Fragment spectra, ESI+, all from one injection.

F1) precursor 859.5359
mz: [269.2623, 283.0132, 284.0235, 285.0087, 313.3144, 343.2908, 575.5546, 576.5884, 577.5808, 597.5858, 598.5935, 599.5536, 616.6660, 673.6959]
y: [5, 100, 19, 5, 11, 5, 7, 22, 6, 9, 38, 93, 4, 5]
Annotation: Best ion formula, uncertain: C45H80O13P+. This scan alone may not settle the call. Retention time: 908 s.

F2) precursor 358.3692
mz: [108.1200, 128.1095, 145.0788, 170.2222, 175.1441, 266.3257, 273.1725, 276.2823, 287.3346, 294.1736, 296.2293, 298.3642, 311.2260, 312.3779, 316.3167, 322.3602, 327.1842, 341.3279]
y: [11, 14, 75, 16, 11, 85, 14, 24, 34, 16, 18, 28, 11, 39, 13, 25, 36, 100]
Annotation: Best ion formula, uncertain: C22H48NO2+. Retention time: 892 s.

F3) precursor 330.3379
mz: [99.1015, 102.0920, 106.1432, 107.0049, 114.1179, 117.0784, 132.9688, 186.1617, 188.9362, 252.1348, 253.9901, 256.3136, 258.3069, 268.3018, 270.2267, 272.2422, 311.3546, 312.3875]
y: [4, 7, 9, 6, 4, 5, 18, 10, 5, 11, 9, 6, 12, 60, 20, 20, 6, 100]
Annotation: Composition C20H44NO2+; not identified further. Much of the strong signal is not assigned to this ion. Retention time: 858 s.

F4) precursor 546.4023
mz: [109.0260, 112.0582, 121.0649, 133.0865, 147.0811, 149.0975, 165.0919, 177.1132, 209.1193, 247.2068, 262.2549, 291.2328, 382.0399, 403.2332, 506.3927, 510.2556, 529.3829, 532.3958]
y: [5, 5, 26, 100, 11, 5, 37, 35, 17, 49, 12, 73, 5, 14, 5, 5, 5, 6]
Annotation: Tentatively CCCCCCCCCc1ccc(OCCOCCOCCOCCOCCOCCOCCO)cc1 or a related isomer (C29H52O8, [M+NH4]+). Retention time: 875 s.
Ranked candidates for C29H52O8 [M+NH4]+: CCCCCCCCCc1ccc(OCCOCCOCCOCCOCCOCCOCCO)cc1: 21%; CCCCCCC(C)(C)c1ccc(OCCOCCOCCOCCOCCOCCOCCO)cc1: 17%; other: 62%
Peak assignments: 403.2332 C20H35O8+; 291.2328 C19H31O2+; 262.2549 C18H32N+; 247.2068 C17H27O+; 165.0919 C10H13O2+; 149.0975 C10H13O+; 147.0811 C10H11O+; 121.0649 C8H9O+

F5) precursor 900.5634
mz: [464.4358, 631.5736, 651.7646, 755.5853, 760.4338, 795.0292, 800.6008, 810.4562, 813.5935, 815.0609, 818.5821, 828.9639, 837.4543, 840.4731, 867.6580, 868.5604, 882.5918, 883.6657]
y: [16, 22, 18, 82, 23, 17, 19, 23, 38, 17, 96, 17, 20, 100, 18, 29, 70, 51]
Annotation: Best ion formula, uncertain: C47H83NO13P+. This scan alone may not settle the call. Retention time: 886 s.

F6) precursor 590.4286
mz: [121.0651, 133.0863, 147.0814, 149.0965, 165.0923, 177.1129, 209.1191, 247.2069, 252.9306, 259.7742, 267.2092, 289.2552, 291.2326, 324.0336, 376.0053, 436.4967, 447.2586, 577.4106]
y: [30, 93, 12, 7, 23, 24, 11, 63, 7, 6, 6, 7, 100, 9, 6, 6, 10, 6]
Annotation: Tentatively CCCCCCCCCc1ccc(OCCOCCOCCOCCOCCOCCOCCOCCO)cc1 or a related isomer (C31H56O9, [M+NH4]+). Retention time: 880 s.
Ranked candidates for C31H56O9 [M+NH4]+: CCCCCCCCCc1ccc(OCCOCCOCCOCCOCCOCCOCCOCCO)cc1: 34%; CCC(C)CCC(CC)c1ccc(OCCOCCOCCOCCOCCOCCOCCOCCO)cc1: 4%; CCCCCCC(C)(C)c1ccc(OCCOCCOCCOCCOCCOCCOCCOCCO)cc1: 4%; CCCCC(CCCC)c1ccc(OCCOCCOCCOCCOCCOCCOCCOCCO)cc1: 3%; other: 55%
Peak assignments: 291.2326 C19H31O2+; 247.2069 C17H27O+; 209.1191 C12H17O3+; 165.0923 C10H13O2+; 149.0965 C10H13O+; 147.0814 C10H11O+; 121.0651 C8H9O+

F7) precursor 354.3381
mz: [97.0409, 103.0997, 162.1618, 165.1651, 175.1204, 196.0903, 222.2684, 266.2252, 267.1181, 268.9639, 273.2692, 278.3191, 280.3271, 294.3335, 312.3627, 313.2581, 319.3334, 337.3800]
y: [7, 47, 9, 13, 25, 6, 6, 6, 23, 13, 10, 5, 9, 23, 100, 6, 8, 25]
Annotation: Composition C22H44NO2+; not identified further. This scan alone may not settle the call. Much of the strong signal is not assigned to this ion. Retention time: 890 s.

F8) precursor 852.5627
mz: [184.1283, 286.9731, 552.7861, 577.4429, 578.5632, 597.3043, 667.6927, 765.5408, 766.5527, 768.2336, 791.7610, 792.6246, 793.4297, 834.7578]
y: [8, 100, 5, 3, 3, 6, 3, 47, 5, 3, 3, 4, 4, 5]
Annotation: Best ion formula, uncertain: C43H83NO13P+. Another ion of the same compound would help confirm this. Retention time: 900 s.

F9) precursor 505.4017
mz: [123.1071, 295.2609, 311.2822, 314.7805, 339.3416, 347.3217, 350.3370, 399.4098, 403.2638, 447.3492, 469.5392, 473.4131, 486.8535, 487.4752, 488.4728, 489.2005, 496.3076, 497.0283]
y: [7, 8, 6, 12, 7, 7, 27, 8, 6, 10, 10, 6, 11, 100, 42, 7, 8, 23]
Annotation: Best ion formula, uncertain: C30H53N2O4+. This scan alone may not settle the call. Much of the strong signal is not assigned to this ion. Retention time: 907 s.

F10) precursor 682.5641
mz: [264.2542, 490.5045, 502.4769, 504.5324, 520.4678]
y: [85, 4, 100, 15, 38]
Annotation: A weak lead: HexCer 34:1;O2, C40H77NO8, [M+H-H2O]+. This scan alone may not settle the call. Retention time: 862 s.
Peak assignments: 520.4678 C37H60O+•; 502.4769 C34H62O2+•

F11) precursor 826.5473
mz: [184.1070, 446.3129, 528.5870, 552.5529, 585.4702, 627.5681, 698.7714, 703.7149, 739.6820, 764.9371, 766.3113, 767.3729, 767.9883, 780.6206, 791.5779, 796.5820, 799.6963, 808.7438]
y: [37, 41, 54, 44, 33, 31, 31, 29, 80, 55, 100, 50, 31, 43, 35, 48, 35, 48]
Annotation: Best ion formula, uncertain: C41H81NO13P+. Another ion of the same compound would help confirm this. Much of the strong signal is not assigned to this ion. Retention time: 887 s.

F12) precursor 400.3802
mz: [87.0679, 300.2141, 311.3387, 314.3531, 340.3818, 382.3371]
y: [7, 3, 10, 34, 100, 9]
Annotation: Best ion formula, uncertain: C24H50NO3+. Retention time: 895 s.

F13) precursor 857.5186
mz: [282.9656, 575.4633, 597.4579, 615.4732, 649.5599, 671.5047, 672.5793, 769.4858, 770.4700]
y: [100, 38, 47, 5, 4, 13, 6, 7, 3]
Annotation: C43H79NaO13P+; most likely C43H79O13P as [M+Na]+. No structure assigned. Likely class: Glycerophospholipids. This scan alone may not settle the call. Retention time: 903 s.
Peak assignments: 769.4858 C36H75NaO13P+ (C7H4 lost); 671.5047 C38H72O7P+; 615.4732 C33H69NaO6P+; 575.4633 C36H64O3P+

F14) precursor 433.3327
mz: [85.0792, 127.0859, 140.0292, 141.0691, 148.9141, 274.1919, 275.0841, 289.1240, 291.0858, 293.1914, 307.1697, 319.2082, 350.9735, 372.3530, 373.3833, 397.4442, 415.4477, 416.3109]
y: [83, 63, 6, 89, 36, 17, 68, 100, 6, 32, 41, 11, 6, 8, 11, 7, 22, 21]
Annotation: Best ion formula, uncertain: C27H45O4+. This scan alone may not settle the call. Much of the strong signal is not assigned to this ion. Retention time: 872 s.

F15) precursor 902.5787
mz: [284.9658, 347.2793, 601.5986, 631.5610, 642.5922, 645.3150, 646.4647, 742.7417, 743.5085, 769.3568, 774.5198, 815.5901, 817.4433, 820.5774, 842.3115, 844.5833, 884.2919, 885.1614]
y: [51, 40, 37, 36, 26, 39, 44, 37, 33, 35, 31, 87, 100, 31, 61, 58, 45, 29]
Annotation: Best ion formula, uncertain: C47H85NO13P+. Retention time: 913 s.

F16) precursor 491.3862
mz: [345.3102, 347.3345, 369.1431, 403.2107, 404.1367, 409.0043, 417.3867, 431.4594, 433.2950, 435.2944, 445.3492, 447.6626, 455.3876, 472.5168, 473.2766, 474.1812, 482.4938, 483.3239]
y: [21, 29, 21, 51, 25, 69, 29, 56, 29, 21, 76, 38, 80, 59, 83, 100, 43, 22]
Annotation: Best ion formula, uncertain: C29H51N2O4+. This scan alone may not settle the call. Much of the strong signal is not assigned to this ion. Retention time: 878 s.

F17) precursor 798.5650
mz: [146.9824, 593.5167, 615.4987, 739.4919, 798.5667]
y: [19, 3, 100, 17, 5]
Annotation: C42H82NNaO9P+; most likely C42H82NO9P as [M+Na]+. No structure assigned. Retention time: 859 s.
Peak assignments: 798.5667 C42H82NNaO9P+ precursor; 739.4919 C39H73NaO9P+ (C3H9N lost); 146.9824 C2H5NaO4P+

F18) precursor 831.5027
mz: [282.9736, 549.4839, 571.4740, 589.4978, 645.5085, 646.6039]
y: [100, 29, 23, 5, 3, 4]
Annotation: Composition C41H77NaO13P+; not identified further. This scan alone may not settle the call. Retention time: 898 s.

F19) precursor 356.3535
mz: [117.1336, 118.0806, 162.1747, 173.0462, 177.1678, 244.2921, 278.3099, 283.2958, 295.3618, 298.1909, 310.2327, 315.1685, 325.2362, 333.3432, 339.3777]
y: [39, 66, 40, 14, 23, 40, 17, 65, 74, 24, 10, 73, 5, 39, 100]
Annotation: Composition C22H46NO2+; not identified further. Much of the strong signal is not assigned to this ion. Retention time: 871 s.

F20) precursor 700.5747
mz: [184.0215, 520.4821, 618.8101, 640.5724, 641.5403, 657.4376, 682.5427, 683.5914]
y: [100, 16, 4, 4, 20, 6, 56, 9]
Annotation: Best ion formula, uncertain: C40H78NO8+. Retention time: 865 s.
Peak assignments: 682.5427 C40H74O8+•

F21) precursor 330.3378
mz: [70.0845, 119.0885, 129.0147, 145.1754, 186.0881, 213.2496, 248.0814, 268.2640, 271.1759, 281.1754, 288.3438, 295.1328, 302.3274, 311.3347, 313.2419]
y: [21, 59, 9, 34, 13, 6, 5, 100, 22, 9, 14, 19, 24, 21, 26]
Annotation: Composition C20H44NO2+; not identified further. Much of the strong signal is not assigned to this ion. Retention time: 899 s.

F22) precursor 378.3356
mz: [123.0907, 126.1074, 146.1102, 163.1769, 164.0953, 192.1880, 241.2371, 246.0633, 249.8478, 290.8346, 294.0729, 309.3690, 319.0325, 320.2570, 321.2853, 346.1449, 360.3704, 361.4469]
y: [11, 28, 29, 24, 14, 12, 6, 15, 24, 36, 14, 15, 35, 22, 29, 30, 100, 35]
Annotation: Composition C22H45NNaO2+; not identified further. Another ion of the same compound would help confirm this. Much of the strong signal is not assigned to this ion. Retention time: 877 s.

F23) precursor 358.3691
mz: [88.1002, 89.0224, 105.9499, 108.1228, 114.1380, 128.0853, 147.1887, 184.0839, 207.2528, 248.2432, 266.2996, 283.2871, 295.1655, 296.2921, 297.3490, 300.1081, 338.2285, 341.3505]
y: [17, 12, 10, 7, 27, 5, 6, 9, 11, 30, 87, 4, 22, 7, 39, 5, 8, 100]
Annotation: Best ion formula, uncertain: C22H48NO2+. Retention time: 871 s.

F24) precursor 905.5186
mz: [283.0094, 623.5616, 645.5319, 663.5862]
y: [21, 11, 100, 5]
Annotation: [M+Na]+ of PI 38:6, C47H79O13P. This scan alone may not settle the call. Retention time: 885 s.
Peak assignments: 645.5319 C37H73O8+; 283.0094 C11H7O9+

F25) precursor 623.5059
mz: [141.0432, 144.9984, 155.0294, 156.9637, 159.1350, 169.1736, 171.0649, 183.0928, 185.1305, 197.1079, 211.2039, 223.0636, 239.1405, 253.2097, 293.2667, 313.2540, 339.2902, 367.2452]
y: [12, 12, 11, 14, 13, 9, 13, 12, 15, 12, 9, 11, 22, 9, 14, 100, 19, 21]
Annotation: Composition C41H67O4+; not identified further. This scan alone may not settle the call. Much of the strong signal is not assigned to this ion. Retention time: 884 s.

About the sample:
Species: Homo sapiens
Acquired on: LTQ Orbitrap Velos
Sample: treatment: viral protein orf9c plasmid; time: 48 h; strain: HEK293T; material: cells
Dataset: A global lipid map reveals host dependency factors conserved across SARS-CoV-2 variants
